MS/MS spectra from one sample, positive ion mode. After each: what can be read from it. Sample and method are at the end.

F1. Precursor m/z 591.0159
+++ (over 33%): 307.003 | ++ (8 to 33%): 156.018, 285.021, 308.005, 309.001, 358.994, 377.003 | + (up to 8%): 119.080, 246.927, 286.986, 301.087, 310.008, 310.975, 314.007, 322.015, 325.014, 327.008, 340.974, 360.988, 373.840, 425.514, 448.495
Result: Ion formula C20H18Cl2N8NaO4S2+; adduct and structure open. It comes off at 153 s.

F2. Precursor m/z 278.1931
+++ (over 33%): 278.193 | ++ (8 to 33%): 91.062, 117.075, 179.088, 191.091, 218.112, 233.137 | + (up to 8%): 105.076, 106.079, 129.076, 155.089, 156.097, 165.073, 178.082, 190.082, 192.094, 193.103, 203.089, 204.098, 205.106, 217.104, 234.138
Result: Best ion formula, uncertain: C20H24N+. This scan alone may not settle the call. It comes off at 237 s.

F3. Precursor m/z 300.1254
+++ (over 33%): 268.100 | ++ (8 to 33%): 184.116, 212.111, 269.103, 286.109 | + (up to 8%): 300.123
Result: Formula candidates: C14H22NO4S+, score 0.24. Losses from the precursor: CH4O to 268.100. It comes off at 269 s.

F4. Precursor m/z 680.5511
+++ (over 33%): 538.518 [C34H68NO3+] | ++ (8 to 33%): 308.293 [C20H38NO+], 537.492, 537.535 [C39H69+], 539.528, 540.522, 623.972, 628.490 [C39H66NO5+ (CH8O2 lost)], 636.514, 678.431 | + (up to 8%): 80.954, 177.168, 225.093 [C15H13O2+], 309.073, 318.904, 326.311, 326.330, 357.012, 536.507 [C34H66NO3+], 586.163, 599.531, 653.962
Result: Best ion formula, uncertain: C40H74NO7+. This scan alone may not settle the call. It comes off at 374 s.

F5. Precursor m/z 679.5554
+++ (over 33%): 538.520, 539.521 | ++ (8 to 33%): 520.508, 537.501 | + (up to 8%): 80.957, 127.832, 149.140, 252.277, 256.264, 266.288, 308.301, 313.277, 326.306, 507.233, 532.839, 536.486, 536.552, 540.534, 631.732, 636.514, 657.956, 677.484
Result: Formula candidates: C40H76N2O4P+, score 0.12. It comes off at 417 s.

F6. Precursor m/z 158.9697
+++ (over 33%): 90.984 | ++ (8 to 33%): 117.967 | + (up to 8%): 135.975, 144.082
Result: Reads as inorganic or metal-containing ion. It comes off at 529 s.

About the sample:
Acquired on: impact
Preparation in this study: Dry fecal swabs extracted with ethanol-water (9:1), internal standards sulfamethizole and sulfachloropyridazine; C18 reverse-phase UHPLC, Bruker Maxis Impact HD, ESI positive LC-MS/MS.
Sample: method: C18 reverse phase, ESI positive, Maxis Impact HD; run type: standard
Data set: Malawi Legume Study
Tags: Stool, metabolomics
Accession: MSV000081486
